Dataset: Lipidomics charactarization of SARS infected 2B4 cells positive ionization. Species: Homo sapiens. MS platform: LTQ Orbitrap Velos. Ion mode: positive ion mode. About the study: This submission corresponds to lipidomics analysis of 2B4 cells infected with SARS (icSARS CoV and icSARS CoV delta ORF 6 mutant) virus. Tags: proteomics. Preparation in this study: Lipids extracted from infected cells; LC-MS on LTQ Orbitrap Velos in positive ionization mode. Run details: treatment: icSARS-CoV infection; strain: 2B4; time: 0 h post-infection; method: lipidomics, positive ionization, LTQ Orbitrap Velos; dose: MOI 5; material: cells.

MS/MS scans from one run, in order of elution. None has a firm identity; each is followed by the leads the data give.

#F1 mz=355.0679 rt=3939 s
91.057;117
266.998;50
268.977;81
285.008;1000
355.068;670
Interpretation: Likely siloxane background ion. Estimated probability 0.95.

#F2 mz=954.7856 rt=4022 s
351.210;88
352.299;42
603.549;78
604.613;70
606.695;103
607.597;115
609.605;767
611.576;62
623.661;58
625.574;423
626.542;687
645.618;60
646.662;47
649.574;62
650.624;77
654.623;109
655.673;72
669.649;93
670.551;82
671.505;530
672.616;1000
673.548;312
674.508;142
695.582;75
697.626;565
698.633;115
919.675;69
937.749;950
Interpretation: Ion formula probably C63H104NO5+. Estimated probability 0.56.
Annotated peaks: 351.210 C27H27+ | 352.299 C25H38N+ | 603.549 C43H71O+ | 607.597 C40H79O3+ | 625.574 C39H77O5+ | 626.542 C45H70O+• | 649.574 C41H77O5+ | 650.624 C45H80NO+ | 655.673 C46H87O+ | 669.649 C46H85O2+ | 670.551 C46H72NO2+ | 672.616 C48H80O+• | 697.626 C50H81O+ | 698.633 C50H82O+•

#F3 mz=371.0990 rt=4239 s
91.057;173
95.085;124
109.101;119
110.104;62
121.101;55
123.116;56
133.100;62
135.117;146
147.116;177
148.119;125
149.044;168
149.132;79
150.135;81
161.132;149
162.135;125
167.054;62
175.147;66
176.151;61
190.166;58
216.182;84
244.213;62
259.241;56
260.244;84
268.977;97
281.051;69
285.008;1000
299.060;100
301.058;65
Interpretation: Likely siloxane background ion. Estimated probability 0.95.

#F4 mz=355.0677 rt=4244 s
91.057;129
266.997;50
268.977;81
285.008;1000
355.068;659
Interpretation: Likely siloxane background ion. Estimated probability 0.95.

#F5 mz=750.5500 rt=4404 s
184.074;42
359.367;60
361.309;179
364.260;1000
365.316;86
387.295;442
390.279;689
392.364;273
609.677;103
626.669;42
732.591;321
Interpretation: Candidate ion formulas, none certain: C43H76NO9+, score 0.10.

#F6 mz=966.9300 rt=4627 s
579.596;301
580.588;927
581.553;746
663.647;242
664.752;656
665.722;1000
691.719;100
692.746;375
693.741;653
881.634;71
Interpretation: Ion formula probably C61H122NO6+. What was isolated is the M+2 isotope of that ion.

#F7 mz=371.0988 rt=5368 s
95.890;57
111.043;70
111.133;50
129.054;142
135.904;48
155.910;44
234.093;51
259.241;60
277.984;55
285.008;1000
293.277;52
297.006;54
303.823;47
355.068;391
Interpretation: Likely siloxane background ion. Estimated probability 0.95.
